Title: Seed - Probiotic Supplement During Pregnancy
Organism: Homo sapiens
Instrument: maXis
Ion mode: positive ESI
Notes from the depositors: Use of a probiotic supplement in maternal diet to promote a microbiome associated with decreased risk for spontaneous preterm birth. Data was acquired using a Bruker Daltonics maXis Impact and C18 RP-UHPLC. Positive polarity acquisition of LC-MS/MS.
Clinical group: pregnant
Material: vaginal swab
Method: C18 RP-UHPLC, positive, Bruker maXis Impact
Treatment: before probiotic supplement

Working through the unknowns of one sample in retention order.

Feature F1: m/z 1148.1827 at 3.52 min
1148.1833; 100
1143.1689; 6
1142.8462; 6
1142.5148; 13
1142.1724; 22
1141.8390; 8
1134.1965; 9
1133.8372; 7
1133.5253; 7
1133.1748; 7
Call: Unknown.

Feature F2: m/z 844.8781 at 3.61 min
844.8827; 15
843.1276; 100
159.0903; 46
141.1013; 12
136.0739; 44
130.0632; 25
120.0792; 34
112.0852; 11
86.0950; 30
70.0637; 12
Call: By mass alone: 86.0950 C5H12N+, 70.0637 C4H8N+. Commonly read as 86.0950 (leucine or isoleucine immonium), though other structures fit.

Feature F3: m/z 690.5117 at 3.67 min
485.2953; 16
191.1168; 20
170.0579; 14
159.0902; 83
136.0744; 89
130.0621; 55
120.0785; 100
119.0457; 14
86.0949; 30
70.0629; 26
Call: By mass alone: 86.0949 C5H12N+. Commonly read as 86.0949 (leucine or isoleucine immonium), though other structures fit.

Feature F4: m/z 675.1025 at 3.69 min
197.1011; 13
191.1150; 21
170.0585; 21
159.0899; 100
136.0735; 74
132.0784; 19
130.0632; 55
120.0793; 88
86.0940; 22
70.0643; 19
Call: By mass alone: 70.0643 C4H8N+. Commonly read as 70.0643 (proline immonium), though other structures fit.

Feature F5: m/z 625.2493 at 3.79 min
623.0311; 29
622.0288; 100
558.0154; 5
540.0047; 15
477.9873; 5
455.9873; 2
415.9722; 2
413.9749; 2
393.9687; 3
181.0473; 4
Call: Best ion formula, uncertain: C36H37N2O8+. Much of the strong signal is not assigned to this ion.
